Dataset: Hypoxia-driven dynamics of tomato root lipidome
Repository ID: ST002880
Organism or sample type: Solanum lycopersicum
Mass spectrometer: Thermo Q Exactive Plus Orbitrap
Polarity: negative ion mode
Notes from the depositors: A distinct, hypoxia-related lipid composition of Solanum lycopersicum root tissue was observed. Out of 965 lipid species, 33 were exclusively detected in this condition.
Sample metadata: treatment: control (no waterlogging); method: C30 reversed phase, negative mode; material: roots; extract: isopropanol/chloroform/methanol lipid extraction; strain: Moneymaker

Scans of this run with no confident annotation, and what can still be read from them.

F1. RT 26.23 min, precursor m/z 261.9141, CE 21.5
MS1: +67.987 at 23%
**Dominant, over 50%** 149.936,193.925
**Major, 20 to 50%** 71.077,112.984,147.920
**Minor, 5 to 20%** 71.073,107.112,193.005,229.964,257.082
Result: Likely inorganic or metal-containing ion. A better scan would help confirm this. (p = 0.78)

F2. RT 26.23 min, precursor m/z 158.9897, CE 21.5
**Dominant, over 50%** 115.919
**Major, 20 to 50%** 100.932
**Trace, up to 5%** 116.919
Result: Likely inorganic or metal-containing ion. (p = 0.80) The spectrum may be mixed.

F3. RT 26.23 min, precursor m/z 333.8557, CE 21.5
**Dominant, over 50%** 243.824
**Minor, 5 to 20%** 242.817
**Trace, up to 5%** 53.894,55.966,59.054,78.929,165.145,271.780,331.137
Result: Likely inorganic or metal-containing ion. A better scan would help confirm this. (p = 0.78)
